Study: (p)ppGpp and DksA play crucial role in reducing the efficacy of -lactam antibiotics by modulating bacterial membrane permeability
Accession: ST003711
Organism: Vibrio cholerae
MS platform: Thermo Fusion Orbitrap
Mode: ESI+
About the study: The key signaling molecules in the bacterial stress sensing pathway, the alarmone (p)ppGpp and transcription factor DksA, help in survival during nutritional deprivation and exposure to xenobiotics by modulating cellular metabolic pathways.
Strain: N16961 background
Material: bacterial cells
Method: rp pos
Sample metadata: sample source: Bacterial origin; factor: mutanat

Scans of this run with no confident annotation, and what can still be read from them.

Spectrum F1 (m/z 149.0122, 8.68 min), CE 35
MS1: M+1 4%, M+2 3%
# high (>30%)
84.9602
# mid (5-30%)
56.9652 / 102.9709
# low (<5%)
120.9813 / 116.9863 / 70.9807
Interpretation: Probably not a sample metabolite as such: calcium adduct ion, CaC3H9O4+.

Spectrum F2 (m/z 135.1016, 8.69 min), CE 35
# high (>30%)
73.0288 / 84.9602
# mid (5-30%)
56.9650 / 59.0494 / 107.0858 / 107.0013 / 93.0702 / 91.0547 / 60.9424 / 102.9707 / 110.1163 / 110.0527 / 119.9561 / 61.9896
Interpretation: Assigned ions: 73.0288 C3H5O2+, 59.0494 C3H7O+. Ion formula probably C6H15O3+. The spectrum may be mixed.
Possible structures for C6H14O3 [M+H]+ (probability): Diglyme, COCCOCCOC: 30%; not listed: 70%

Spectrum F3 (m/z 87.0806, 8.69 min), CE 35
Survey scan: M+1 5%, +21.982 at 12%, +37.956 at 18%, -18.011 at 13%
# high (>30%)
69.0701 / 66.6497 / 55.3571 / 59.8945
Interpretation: Precursor loses H2O to 69.0701. Ion formula C5H11O+; adduct and structure open. Some main peaks are unassigned, so the spectrum may be mixed.

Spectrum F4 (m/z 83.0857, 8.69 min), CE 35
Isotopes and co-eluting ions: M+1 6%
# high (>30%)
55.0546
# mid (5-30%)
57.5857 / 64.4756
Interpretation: Precursor loses C2H4 to 55.0546. Ion formula C6H11+; adduct and structure open. This scan alone may not settle the call.
Possible structures for C6H12O [M+H-H2O]+ (probability): 1-hexen-3-ol, C=CC(O)CCC: 14%; 3-Hexen-1-ol, CCC=CCCO: 6%; Cyclohexanol, OC1CCCCC1: 4%; 3-Methyl-1-penten-3-ol, C=CC(C)(O)CC: 4%; not listed: 72%

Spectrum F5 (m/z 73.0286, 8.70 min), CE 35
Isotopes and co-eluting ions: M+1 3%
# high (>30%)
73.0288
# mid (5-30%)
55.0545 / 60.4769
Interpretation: Ion formula C3H5O2+; adduct and structure open. May be an in-source fragment.

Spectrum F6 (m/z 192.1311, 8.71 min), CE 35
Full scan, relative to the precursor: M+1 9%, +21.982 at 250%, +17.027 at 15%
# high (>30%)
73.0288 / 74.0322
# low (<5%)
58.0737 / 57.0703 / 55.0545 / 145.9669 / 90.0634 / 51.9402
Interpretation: C9H19O4+; most likely C9H18O4 as [M+H]+. No structure assigned. The selected precursor is its M+1 isotope peak.

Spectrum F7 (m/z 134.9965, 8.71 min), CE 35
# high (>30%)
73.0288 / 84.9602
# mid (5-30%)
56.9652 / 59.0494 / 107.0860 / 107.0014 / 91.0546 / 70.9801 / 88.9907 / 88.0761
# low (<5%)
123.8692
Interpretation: Reads as metal adduct ion. This scan alone may not settle the call. The spectrum may be mixed.

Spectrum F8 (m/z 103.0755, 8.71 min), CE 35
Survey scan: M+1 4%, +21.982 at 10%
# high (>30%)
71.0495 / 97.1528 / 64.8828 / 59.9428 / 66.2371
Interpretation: Precursor loses CH4O to 71.0495. C5H11O2+; most likely C5H10O2 as [M+H]+. No structure assigned. Some main peaks are unassigned, so the spectrum may be mixed.

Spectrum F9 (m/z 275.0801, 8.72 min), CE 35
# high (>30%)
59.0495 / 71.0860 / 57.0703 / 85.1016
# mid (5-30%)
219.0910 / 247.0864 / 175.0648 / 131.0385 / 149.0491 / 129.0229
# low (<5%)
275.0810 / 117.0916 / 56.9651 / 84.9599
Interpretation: Low-mass fragments fit 71.0860 C5H11+, 59.0495 C3H7O+, 57.0703 C4H9+. No formula scored well. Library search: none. The spectrum may be mixed.

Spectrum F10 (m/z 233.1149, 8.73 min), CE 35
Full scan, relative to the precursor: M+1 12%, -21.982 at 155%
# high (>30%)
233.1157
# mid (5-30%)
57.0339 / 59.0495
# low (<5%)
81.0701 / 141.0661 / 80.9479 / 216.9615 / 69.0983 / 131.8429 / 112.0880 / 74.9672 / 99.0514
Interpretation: C12H18NaO3+; most likely C12H18O3 as [M+Na]+. No structure assigned. Another ion of the same compound would help confirm this.

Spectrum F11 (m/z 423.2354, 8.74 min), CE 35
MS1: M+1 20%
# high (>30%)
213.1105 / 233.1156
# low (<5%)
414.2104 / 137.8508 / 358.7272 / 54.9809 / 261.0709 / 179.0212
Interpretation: Ion formula probably C21H36NaO7+. This scan alone may not settle the call.

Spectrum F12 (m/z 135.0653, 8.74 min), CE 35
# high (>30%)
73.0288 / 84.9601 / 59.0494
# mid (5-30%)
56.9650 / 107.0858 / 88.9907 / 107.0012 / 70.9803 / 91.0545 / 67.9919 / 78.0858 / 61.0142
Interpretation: C5H11O4+; most likely C5H10O4 as [M+H]+. No structure assigned. Some main peaks are unassigned, so the spectrum may be mixed. The spectrum may be mixed.

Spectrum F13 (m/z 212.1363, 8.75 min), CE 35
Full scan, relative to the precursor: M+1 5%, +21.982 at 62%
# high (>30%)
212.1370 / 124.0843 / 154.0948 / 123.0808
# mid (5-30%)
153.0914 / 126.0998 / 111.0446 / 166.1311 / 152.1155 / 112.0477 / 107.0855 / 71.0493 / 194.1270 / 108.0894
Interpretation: Precursor loses CH2O2 to 166.1311, C2H4O2 to 152.1155. Ion formula C12H19O3+; adduct and structure open. The selected precursor is its M+1 isotope peak.

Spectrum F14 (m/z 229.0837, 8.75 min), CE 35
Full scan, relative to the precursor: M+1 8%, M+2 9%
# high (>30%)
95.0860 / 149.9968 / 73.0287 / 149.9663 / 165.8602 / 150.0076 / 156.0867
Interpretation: Ion formula C9H18KO4+; adduct and structure open. Another ion of the same compound would help confirm this.

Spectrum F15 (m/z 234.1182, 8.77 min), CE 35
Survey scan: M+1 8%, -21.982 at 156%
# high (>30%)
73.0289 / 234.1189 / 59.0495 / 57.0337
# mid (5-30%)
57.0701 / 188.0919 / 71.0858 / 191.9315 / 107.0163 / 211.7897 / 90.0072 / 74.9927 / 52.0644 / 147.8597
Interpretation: Low-mass fragments fit 73.0289 C3H5O2+, 59.0495 C3H7O+. No formula scored well. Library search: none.
